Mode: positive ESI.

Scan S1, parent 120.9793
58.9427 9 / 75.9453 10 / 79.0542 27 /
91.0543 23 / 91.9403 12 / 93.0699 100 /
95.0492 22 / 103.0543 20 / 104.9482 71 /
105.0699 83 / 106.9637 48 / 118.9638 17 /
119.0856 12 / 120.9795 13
Probably not a sample metabolite as such: nickel adduct ion, NiC2H7O2+. Confidence 0.88. Retention 1108 s.

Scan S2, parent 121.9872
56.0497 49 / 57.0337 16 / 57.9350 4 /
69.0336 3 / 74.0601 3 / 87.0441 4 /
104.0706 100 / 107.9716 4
Likely inorganic or metal-containing ion. A better scan would help confirm this. Confidence 0.78. Retention 1109 s.

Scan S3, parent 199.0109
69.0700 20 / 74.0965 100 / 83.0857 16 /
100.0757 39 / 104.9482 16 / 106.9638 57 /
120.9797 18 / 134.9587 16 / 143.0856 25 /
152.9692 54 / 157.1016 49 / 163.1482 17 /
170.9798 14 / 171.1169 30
Probably not a sample metabolite as such: nickel adduct ion, NiC4H13O5+. Confidence 0.73. Retention 1111 s.

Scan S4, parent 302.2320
59.0493 18 "C3H7O+" / 69.0698 31 "C5H9+" / 95.0856 100 "C7H11+" /
107.0856 39 "C8H11+" / 109.1012 58 "C8H13+" / 111.0803 22 "C7H11O+" /
121.1007 18 "C9H13+" / 125.0961 20 "C8H13O+" / 129.1585 20 /
135.1166 72 "C10H15+" / 153.1273 45 "C10H17O+" / 229.0552 100 /
284.1733 19 / 284.2095 21
Ion formula probably C16H32NO4+. A better scan would help confirm this. Confidence 0.90. Retention 1115 s.

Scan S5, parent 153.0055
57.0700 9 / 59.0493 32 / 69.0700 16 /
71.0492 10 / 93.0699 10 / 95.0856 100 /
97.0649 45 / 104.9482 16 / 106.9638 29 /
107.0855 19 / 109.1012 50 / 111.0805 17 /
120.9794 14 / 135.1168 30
Likely inorganic or metal-containing ion. A better scan would help confirm this. Confidence 0.78. Retention 1116 s.

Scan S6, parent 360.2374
59.0493 11 "C3H7O+" / 69.0699 8 "C5H9+" / 83.0855 17 "C6H11+" /
93.0699 12 "C7H9+" / 95.0856 18 "C7H11+" / 107.0856 24 "C8H11+" /
109.1011 11 "C8H13+" / 117.0545 12 "C5H9O3+" / 121.1012 23 "C9H13+" /
135.1168 100 "C10H15+" / 149.1324 9 "C11H17+" / 191.1793 23 "C14H23+" /
209.1902 9 "C14H25O+" / 342.2136 11
C18H34NO6+; most likely C18H30O6 as [M+NH4]+. No structure assigned. This ion alone may not settle the call. Confidence 0.88. Retention 1117 s.

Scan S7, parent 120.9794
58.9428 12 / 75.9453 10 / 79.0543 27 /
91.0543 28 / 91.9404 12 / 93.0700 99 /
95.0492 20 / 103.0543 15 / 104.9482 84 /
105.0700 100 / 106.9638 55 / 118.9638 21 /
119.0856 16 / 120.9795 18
Probably not a sample metabolite as such: nickel adduct ion, NiC2H7O2+. Confidence 0.88. Retention 1119 s.

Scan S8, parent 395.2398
185.0423 38 "C6H10NaO5+" / 187.0578 50 "C6H12NaO5+" / 319.2240 3 "C18H32NaO3+" /
377.2296 6 "C20H34NaO5+" / 395.2401 100 "C20H36NaO6+ (precursor)"
Ion formula probably C20H36NaO6+. Confidence 0.66. Retention 1122 s.

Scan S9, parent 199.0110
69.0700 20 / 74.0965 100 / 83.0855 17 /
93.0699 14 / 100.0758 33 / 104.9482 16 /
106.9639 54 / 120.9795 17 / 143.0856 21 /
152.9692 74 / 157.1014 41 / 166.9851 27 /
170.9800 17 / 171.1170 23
Probably not a sample metabolite as such: nickel adduct ion, NiC4H13O5+. Confidence 0.73. Retention 1123 s.

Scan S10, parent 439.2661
229.0682 46 "C8H14NaO6+" / 231.0837 100 "C8H16NaO6+" / 421.2558 18 "C22H38NaO6+" /
439.2665 71 "C22H40NaO7+ (precursor)"
Ion formula probably C22H40NaO7+. Confidence 0.53. Retention 1123 s.

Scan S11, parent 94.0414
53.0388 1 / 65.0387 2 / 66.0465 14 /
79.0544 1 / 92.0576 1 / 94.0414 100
Mass differences fit CO to 66.0465. Low-mass fragments fit 65.0387 C5H5+, 53.0388 C4H5+. Retention 1125 s.

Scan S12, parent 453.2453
135.1168 3 / 162.9978 3 / 185.0422 16 "C6H10NaO5+" /
187.0577 86 "C6H12NaO5+" / 357.2008 4 / 377.2293 100 "C20H34NaO5+" /
453.2426 4 "C22H38NaO8+ (precursor)"
C22H38NaO8+; most likely C22H38O8 as [M+Na]+. No structure assigned. This ion alone may not settle the call. Confidence 0.87. Retention 1125 s.

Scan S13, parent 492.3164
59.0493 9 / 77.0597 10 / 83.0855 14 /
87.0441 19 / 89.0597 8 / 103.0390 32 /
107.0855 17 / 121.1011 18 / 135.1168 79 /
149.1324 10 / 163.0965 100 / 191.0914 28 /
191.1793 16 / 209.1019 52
Tentative formulas, best first: C24H46NO9+ 0.81. The first would be C24H42O9 as [M+NH4]+. Assuming C24H46NO9+: fragment formulas: 209.1019 C8H17O6+, 191.1793 C14H23+, 191.0914 C8H15O5+, 163.0965 C7H15O4+, 149.1324 C11H17+, 135.1168 C10H15+, 121.1011 C9H13+, 107.0855 C8H11+, 103.0390 C4H7O3+, 89.0597 C4H9O2+, 87.0441 C4H7O2+, 83.0855 C6H11+, 77.0597 C3H9O2+, 59.0493 C3H7O+. Retention 1125 s.

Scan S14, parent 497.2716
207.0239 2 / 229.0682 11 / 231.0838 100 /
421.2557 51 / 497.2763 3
Not annotated. Retention 1127 s.

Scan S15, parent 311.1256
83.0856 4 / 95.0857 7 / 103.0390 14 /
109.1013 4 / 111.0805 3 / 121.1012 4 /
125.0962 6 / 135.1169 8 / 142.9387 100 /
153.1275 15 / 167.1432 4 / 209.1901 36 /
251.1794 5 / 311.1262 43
Ion formula probably C17H20NaO4+. Possibly formed in the source. Much of the strong signal is not assigned to this ion. Retention 1129 s.

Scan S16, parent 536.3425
83.0855 16 "C6H11+" / 87.0441 14 "C4H7O2+" / 89.0598 32 "C4H9O2+" /
103.0391 85 "C4H7O3+" / 107.0856 20 "C8H11+" / 121.0859 37 "C5H13O3+" /
121.1012 26 "C9H13+" / 131.0703 26 "C6H11O3+" / 133.0860 58 "C6H13O3+" /
135.1169 100 "C10H15+" / 191.1795 19 "C14H23+" / 207.1228 66 "C9H19O5+" /
235.1171 15 "C10H19O6+" / 253.1281 41 "C10H21O7+"
Ion formula probably C26H50NO10+. Confidence 0.83. Retention 1130 s.

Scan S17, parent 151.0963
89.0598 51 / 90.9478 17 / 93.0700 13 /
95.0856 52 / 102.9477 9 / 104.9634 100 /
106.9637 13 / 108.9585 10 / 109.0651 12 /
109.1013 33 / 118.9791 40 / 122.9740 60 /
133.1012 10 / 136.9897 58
C6H15O4+; most likely C6H14O4 as [M+H]+. No structure assigned. Much of the strong signal is not assigned to this ion. Retention 1130 s.

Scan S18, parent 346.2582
57.0702 9 "C4H9+" / 69.0700 10 "C5H9+" / 83.0855 17 "C6H11+" /
95.0856 52 "C7H11+" / 97.0650 12 "C6H9O+" / 103.0391 10 "C4H7O3+" /
107.0856 16 "C8H11+" / 109.1013 29 "C8H13+" / 121.0495 20 "C4H9O4+" /
121.1013 16 "C9H13+" / 135.1169 100 "C10H15+" / 149.1326 11 "C11H17+" /
153.1276 34 "C10H17O+" / 191.1794 19
C18H36NO5+; most likely C18H32O5 as [M+NH4]+. No structure assigned. Confidence 0.74. Retention 1131 s.

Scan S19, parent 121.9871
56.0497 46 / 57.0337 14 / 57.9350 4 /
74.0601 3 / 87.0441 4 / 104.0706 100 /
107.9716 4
Likely inorganic or metal-containing ion. A better scan would help confirm this. Confidence 0.78. Retention 1131 s.

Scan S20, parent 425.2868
215.0889 44 "C8H16NaO5+" / 217.1046 3 "C8H18NaO5+" / 349.2345 1 /
357.1468 11 / 393.2258 1 / 407.2198 3 /
425.2874 100 "C22H42NaO6+ (precursor)"
C22H42NaO6+; most likely C22H42O6 as [M+Na]+. No structure assigned. This ion alone may not settle the call. Confidence 0.84. Retention 1131 s.

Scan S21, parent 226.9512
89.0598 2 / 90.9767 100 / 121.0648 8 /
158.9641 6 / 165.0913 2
Probably not a sample metabolite as such: salt cluster ion, C3HO4F3Na3+. Confidence 0.97. Retention 1131 s.

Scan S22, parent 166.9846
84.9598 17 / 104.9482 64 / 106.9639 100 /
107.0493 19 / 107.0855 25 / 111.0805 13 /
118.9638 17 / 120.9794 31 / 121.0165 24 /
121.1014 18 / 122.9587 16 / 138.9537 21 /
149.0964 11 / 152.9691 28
Likely inorganic or metal-containing ion. Confidence 0.80. Retention 1132 s.

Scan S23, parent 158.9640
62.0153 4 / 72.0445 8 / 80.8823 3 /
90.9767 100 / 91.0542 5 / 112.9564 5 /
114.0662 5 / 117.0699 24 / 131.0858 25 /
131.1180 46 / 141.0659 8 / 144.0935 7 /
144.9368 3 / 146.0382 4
Likely inorganic or metal-containing ion. A better scan would help confirm this. Confidence 0.78. Retention 1133 s.

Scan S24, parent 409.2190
99.0053 2 / 107.0856 2 / 135.1169 10 "C10H15+" /
143.0316 100 "C4H8NaO4+" / 191.1795 2 / 333.2032 16 "C18H30NaO4+" /
409.2223 2 "C20H34NaO7+ (precursor)"
C20H34NaO7+; most likely C20H34O7 as [M+Na]+. No structure assigned. Confidence 0.82. Retention 1133 s.

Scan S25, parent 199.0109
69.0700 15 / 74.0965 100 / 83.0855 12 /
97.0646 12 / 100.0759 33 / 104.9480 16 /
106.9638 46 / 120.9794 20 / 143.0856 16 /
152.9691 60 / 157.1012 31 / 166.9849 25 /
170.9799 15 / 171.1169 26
Probably not a sample metabolite as such: nickel adduct ion, NiC4H13O5+. Confidence 0.73. Retention 1134 s.

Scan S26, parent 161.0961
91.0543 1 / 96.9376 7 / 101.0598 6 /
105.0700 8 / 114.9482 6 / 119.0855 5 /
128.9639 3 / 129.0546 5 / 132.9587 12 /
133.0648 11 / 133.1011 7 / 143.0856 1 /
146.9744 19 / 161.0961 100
Composition C11H13O+; not identified further. Retention 1139 s.

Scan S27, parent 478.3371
69.0699 5 "C5H9+" / 83.0856 17 "C6H11+" / 89.0597 14 "C4H9O2+" /
93.0700 8 "C7H9+" / 95.0856 7 "C7H11+" / 103.0390 7 "C4H7O3+" /
107.0856 18 "C8H11+" / 109.1013 6 "C8H13+" / 121.1012 22 "C9H13+" /
133.0860 5 "C6H13O3+" / 135.1169 100 "C10H15+" / 149.1325 13 "C11H17+" /
151.0966 18 "C6H15O4+" / 191.1794 27 "C14H23+"
C24H48NO8+; most likely C24H44O8 as [M+NH4]+. No structure assigned. Confidence 0.89. Retention 1139 s.

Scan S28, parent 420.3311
57.0702 7 "C4H9+" / 83.0855 18 "C6H11+" / 89.0598 15 /
93.0701 8 "C7H9+" / 95.0857 7 "C7H11+" / 107.0856 19 "C8H11+" /
109.1015 7 "C8H13+" / 121.1012 24 "C9H13+" / 135.1169 100 "C10H15+" /
146.9821 7 / 149.1327 12 "C11H17+" / 151.0966 16 "C6H15O4+" /
191.1796 36 "C14H23+" / 209.1903 7 "C14H25O+"
C22H46NO6+; most likely C22H42O6 as [M+NH4]+. No structure assigned. Confidence 0.74. Retention 1139 s.

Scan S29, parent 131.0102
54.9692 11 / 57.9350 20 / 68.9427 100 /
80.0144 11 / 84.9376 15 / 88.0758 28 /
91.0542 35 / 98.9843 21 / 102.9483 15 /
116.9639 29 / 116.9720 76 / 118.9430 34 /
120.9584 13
Likely inorganic or metal-containing ion. Confidence 0.80. Retention 1140 s.

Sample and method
Instrument: Q Exactive HF
Preparation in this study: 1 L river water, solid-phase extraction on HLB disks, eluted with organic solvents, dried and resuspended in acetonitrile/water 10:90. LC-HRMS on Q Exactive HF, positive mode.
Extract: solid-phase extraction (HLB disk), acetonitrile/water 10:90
Method: LC-HRMS Q Exactive HF, positive mode
Material: river surface water
Setting: river, Luxembourg monitoring
Title: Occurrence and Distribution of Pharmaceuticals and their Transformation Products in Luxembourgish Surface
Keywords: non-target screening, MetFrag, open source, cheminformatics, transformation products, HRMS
